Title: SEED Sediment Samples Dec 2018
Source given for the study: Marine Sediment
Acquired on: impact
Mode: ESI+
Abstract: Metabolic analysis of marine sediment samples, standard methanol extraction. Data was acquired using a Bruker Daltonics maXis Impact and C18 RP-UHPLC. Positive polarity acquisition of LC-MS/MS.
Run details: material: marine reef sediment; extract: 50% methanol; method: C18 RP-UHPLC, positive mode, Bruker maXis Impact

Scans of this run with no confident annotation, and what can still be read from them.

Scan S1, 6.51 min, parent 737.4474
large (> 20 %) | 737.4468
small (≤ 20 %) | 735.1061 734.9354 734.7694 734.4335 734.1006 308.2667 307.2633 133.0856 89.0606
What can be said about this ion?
Low-mass fragments fit 133.0856 C6H13O3+. No formula scored well. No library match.

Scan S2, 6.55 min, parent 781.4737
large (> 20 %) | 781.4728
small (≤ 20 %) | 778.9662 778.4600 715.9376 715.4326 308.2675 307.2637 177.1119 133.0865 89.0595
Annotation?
Ion formula probably C42H69O13+. This scan alone may not settle the call. Estimated probability 0.73.
Fragment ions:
89.0595 C4H9O2+
133.0865 C6H13O3+
177.1119 C8H17O4+
307.2637 C20H35O2+
Candidates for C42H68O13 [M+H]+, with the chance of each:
Saikosaponin A, CC1OC(OC2CCC3(C)C(CCC4(C)C3C=CC35OCC6(CCC(C)(C)CC63)C(O)CC45C)C2(C)CO)C(O)C(OC2OC(CO)C(O)C(O)C2O)C1O: 30%
something else: 70%

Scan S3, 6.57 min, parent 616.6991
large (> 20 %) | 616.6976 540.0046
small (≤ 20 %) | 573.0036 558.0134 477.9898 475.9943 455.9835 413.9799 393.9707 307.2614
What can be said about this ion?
No formula scored well. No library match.

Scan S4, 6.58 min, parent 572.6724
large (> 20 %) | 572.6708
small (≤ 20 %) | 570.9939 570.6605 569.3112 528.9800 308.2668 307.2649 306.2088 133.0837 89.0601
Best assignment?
Low-mass fragments fit 89.0601 C4H9O2+. No formula scored well. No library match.

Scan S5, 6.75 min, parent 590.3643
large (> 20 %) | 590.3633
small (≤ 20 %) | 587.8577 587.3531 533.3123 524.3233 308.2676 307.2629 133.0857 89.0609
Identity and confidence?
Low-mass fragments fit 133.0857 C6H13O3+. Tentative formulas, best first: C31H53NNaO8+ (61% of fragment height). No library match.

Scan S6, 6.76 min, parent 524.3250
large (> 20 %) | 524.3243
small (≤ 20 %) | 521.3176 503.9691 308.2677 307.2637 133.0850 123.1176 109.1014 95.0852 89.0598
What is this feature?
Low-mass fragments fit 109.1014 C8H13+, 95.0852 C7H11+, 89.0598 C4H9O2+. No formula scored well. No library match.

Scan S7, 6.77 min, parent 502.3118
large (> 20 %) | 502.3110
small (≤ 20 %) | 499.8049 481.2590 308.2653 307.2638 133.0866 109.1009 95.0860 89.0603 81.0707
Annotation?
Low-mass fragments fit 109.1009 C8H13+, 95.0860 C7H11+. No formula scored well. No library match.

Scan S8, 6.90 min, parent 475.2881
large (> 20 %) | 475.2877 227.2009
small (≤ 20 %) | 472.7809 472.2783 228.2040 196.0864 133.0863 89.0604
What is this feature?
Tentative formulas, best first: C28H43O4S+ (52% of fragment height); C22H44NaO9+ (58% of fragment height). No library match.

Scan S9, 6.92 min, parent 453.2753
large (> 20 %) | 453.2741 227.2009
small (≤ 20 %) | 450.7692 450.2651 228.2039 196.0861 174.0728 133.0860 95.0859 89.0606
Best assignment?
Tentatively Repaglinide, CCOc1cc(CC(=O)NC(CC(C)C)c2ccccc2N2CCCCC2)ccc1C(=O)O (C27H36N2O4, [M+H]+). This scan alone may not settle the call. Estimated probability 0.56.
Fragment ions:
227.2009 C14H27O2+
Candidates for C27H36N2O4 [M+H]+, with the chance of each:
Repaglinide, CCOc1cc(CC(=O)NC(CC(C)C)c2ccccc2N2CCCCC2)ccc1C(=O)O: 56%
something else: 44%

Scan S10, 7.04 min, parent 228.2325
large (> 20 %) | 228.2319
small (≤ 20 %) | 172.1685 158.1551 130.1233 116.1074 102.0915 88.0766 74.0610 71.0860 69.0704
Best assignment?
Likely Tetradecanamide, CCCCCCCCCCCCCC(N)=O or a close isomer (C14H29NO, [M+H]+). Class: Fatty Acyls. This scan alone may not settle the call. Estimated probability 0.87.
Fragment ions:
69.0704 C5H9+ (loss of C9H21NO)
71.0860 C5H11+ (loss of C9H19NO)
102.0915 C5H12NO+ (loss of C9H18)
116.1074 C6H14NO+ (loss of C8H16)
130.1233 C7H16NO+ (loss of C7H14)
172.1685 C10H22NO+ (loss of C4H8)
228.2319 C14H30NO+ (precursor)
Candidates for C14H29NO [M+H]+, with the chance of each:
Tetradecanamide, CCCCCCCCCCCCCC(N)=O: 87%
something else: 13%

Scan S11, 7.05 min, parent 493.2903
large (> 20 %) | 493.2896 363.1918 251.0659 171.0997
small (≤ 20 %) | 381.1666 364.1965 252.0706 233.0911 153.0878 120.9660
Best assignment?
Ion C22H47NaO8P+, likely [M+Na]+ of C22H47O8P; structure open. Estimated probability 0.82.
Fragment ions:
153.0878 C7H14NaO2+
171.0997 C7H16NaO3+
251.0659 C7H17NaO6P+
493.2896 C22H47NaO8P+ (precursor)

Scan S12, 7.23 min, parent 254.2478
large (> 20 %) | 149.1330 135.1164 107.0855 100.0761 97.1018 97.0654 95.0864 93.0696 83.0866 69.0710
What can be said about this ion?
The ion is C16H32NO+. Class: Fatty Acyls. Estimated probability 1.00.
Fragment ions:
93.0696 C7H9+ (loss of C9H23NO)
95.0864 C7H11+ (loss of C9H21NO)
97.0654 C6H9O+ (loss of C10H23N)
97.1018 C7H13+ (loss of C9H19NO)
100.0761 C5H10NO+ (loss of C11H22)
107.0855 C8H11+ (loss of C8H21NO)
135.1164 C10H15+ (loss of C6H17NO)

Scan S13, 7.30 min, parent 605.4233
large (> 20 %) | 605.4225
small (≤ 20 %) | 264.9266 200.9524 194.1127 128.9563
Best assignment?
Ion formula probably C30H62NaO10+. Another ion of the same compound would help confirm this.

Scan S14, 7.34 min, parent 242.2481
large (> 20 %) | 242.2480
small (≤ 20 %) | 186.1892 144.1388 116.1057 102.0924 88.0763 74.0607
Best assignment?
The ion is C15H32NO+. This scan alone may not settle the call.

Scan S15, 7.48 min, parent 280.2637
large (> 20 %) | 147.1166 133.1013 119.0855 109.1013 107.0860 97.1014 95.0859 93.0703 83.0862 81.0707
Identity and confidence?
Tentatively the lipid FA 18:2 amide (C18H33NO, [M+H]+). Estimated probability 0.56.
Fragment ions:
81.0707 C6H9+ (loss of C12H25NO)
83.0862 C6H11+ (loss of C12H23NO)
93.0703 C7H9+ (loss of C11H25NO)
95.0859 C7H11+ (loss of C11H23NO)
97.1014 C7H13+ (loss of C11H21NO)
107.0860 C8H11+ (loss of C10H23NO)
109.1013 C8H13+ (loss of C10H21NO)
119.0855 C9H11+ (loss of C9H23NO)
133.1013 C10H13+ (loss of C8H21NO)
147.1166 C11H15+ (loss of C7H19NO)

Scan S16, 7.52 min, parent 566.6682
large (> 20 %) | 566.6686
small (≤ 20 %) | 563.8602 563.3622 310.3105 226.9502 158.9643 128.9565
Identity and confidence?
Reads as inorganic or metal-containing ion. Estimated probability 0.80.

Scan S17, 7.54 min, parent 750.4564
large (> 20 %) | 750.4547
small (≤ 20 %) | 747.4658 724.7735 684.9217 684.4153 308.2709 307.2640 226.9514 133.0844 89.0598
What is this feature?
Low-mass fragments fit 89.0598 C4H9O2+. No formula scored well. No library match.

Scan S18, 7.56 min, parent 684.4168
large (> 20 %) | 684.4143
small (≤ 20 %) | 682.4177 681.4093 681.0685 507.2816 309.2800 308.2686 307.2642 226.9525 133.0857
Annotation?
Low-mass fragments fit 133.0857 C6H13O3+. No formula scored well. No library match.

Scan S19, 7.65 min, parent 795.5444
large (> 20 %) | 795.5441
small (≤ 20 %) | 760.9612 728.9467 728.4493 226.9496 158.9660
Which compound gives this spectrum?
Ion formula probably C39H80NaO14+. Another ion of the same compound would help confirm this.

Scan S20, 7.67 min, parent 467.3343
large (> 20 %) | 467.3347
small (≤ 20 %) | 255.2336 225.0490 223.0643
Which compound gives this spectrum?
Reads as siloxane background ion. This scan alone may not settle the call. Estimated probability 0.93.

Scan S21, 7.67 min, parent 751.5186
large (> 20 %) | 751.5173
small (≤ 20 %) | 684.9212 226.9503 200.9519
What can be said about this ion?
The ion is C37H76NaO13+. Another ion of the same compound would help confirm this.

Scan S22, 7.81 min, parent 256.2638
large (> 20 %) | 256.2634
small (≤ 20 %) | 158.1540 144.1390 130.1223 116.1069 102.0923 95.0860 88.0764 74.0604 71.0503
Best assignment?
Likely amylamine-C11:0, CCCCCCCCCCC(=O)NCCCCC or a close isomer (C16H33NO, [M+H]+). Class: Fatty Acyls. Estimated probability 0.73.
Fragment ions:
74.0604 C3H8NO+ (loss of C13H26)
88.0764 C4H10NO+ (loss of C12H24)
95.0860 C7H11+ (loss of C9H23NO)
116.1069 C6H14NO+ (loss of C10H20)
130.1223 C7H16NO+ (loss of C9H18)
144.1390 C8H18NO+ (loss of C8H16)
158.1540 C9H20NO+ (loss of C7H14)
256.2634 C16H34NO+ (precursor)

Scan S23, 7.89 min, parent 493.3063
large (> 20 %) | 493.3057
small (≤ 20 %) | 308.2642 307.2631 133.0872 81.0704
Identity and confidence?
Ion formula probably C30H41N2O4+. This scan alone may not settle the call. Estimated probability 0.70.
Fragment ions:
81.0704 C6H9+
307.2631 C20H35O2+ (loss of C10H6N2O2)
493.3057 C30H41N2O4+ (precursor)

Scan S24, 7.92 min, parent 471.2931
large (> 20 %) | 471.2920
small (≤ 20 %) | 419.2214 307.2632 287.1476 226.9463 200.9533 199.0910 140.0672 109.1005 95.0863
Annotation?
Ion formula probably C25H43O8+. This scan alone may not settle the call.

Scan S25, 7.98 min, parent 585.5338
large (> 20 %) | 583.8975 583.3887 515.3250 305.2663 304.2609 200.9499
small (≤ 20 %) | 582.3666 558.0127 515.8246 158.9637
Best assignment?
The ion is C36H70N2NaO2+. Another ion of the same compound would help confirm this. Much of the strong signal is not assigned to this ion.

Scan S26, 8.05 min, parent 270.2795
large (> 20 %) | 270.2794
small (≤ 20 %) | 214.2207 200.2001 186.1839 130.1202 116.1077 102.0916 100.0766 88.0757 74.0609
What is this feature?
Ion C17H36NO+, likely [M+H]+ of C17H35NO; structure open. This scan alone may not settle the call. Estimated probability 0.85.
Fragment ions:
74.0609 C3H8NO+ (loss of C14H28)
88.0757 C4H10NO+ (loss of C13H26)
102.0916 C5H12NO+ (loss of C12H24)
116.1077 C6H14NO+ (loss of C11H22)
200.2001 C12H26NO+ (loss of C5H10)
270.2794 C17H36NO+ (precursor)
Candidates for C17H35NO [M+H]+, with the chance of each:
N-nonyloctanamide, CCCCCCCCCNC(=O)CCCCCCC: 30%
Capsi-amide, CC(=O)NCCCCCCCCCCCCC(C)C: 12%
N-dodecylpentanamide, CCCCCCCCCCCCNC(=O)CCCC: 10%
7-methyl-N-octyloctanamide, CCCCCCCCNC(=O)CCCCCC(C)C: 6%
N-Methyl hexadecanamide, CCCCCCCCCCCCCCCC(=O)NC: 4%
something else: 38%

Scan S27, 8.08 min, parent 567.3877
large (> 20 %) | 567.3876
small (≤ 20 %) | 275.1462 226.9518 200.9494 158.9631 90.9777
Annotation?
Ion formula probably C30H56NaO8+. This scan alone may not settle the call.

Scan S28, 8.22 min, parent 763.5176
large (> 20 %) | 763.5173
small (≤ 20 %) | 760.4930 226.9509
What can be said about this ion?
Ion formula probably C38H76NaO13+. This scan alone may not settle the call.

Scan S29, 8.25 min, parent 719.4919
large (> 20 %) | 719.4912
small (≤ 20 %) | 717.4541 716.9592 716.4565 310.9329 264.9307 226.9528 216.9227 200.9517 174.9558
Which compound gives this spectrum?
Ion formula probably C36H72NaO12+. Another ion of the same compound would help confirm this.

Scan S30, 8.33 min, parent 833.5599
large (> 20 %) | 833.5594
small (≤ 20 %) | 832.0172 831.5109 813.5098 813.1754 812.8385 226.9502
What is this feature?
Ion formula probably C42H82NaO14+. Another ion of the same compound would help confirm this.
